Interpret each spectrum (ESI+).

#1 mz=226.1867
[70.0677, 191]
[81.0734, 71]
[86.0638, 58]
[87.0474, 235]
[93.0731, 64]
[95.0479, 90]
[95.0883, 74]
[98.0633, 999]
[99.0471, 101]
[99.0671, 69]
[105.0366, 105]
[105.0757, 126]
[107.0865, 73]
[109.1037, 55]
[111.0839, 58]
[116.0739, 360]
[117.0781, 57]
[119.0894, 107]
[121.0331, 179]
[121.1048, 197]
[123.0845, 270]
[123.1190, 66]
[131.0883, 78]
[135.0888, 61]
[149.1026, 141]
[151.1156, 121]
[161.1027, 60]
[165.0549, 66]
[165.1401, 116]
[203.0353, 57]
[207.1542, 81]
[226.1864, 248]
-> No formula scored well. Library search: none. Observed at 190 s.

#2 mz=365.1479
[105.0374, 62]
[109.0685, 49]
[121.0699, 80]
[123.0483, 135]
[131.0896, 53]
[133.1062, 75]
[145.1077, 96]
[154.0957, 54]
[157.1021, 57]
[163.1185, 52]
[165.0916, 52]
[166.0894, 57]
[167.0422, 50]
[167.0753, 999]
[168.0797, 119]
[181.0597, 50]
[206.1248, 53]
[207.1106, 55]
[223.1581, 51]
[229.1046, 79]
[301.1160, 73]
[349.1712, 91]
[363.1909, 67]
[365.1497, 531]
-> Fragments with one fitting formula: 157.1021 C12H13+, 145.1077 C5H13N4O+. No formula scored well. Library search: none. Observed at 195 s.

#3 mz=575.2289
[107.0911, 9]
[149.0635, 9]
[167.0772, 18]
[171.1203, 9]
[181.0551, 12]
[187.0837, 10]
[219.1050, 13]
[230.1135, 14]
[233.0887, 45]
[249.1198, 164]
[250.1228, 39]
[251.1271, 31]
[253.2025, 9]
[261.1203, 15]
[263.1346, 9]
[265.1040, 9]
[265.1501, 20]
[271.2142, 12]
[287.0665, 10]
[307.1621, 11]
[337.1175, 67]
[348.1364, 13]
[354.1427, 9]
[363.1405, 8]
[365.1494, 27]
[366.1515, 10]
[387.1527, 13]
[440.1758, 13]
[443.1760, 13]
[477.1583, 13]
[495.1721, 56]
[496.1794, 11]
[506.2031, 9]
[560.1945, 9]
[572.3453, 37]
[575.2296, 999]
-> Ion formula probably C31H36NaO9+. This scan alone may not settle the call. Observed at 197 s.

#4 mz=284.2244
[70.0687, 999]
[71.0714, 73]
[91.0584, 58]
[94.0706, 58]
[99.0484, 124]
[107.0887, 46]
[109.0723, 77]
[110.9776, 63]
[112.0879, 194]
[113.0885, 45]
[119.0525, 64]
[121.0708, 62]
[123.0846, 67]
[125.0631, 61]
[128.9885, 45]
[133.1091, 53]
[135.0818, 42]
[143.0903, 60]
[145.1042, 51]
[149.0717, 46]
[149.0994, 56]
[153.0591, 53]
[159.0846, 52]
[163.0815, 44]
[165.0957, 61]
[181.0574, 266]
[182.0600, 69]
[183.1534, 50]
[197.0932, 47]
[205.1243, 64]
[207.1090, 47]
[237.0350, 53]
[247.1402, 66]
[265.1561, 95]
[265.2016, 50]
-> Ion formula probably C16H30NO3+. This scan alone may not settle the call. Much of the strong signal is not assigned to this ion. Observed at 197 s.

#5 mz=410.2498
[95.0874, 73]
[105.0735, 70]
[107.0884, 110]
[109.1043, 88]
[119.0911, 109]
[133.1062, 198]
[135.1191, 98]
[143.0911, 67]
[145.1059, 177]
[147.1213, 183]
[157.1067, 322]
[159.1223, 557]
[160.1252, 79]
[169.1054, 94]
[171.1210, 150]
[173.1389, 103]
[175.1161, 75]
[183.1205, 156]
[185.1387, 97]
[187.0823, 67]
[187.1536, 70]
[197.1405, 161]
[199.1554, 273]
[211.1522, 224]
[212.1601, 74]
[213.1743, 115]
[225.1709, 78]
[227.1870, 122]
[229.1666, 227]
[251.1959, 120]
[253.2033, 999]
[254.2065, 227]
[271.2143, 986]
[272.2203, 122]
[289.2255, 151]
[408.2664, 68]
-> Fragments with one fitting formula: 173.1389 C7H17N4O+. No formula scored well. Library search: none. Observed at 200 s.

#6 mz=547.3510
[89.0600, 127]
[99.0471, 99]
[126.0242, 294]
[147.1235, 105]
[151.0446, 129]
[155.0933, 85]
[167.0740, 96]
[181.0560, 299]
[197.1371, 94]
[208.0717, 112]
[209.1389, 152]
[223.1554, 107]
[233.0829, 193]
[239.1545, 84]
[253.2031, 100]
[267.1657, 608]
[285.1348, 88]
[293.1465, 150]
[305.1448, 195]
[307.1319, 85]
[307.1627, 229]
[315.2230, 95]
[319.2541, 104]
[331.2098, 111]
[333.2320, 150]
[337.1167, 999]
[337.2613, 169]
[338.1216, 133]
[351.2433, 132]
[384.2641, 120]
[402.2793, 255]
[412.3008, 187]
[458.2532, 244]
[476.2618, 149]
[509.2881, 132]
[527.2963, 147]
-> Fragments with one fitting formula: 147.1235 C5H15N4O+, 89.0600 C4H9O2+. No formula scored well. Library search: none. Observed at 200 s.

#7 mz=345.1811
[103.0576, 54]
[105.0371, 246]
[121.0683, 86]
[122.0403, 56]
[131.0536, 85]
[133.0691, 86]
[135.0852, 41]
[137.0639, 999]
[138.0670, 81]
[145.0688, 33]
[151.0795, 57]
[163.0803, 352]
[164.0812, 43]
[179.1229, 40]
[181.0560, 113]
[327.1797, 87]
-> Ion formula probably C19H25N2O4+. This scan alone may not settle the call. Much of the strong signal is not assigned to this ion. Observed at 205 s.

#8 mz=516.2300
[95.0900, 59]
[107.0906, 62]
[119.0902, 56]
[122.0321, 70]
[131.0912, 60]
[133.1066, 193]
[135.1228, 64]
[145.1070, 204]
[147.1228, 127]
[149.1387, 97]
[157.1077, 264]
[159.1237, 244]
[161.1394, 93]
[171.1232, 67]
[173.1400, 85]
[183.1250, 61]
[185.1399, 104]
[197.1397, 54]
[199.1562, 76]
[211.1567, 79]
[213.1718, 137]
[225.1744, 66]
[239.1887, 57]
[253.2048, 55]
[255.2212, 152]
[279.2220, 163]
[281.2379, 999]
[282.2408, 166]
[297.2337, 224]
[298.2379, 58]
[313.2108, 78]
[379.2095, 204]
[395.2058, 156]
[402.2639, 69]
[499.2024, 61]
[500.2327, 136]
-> Fragments with one fitting formula: 161.1394 C6H17N4O+, 159.1237 C6H15N4O+. No formula scored well. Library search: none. Observed at 223 s.

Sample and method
Organism: Homo sapiens
MS platform: maXis
Preparation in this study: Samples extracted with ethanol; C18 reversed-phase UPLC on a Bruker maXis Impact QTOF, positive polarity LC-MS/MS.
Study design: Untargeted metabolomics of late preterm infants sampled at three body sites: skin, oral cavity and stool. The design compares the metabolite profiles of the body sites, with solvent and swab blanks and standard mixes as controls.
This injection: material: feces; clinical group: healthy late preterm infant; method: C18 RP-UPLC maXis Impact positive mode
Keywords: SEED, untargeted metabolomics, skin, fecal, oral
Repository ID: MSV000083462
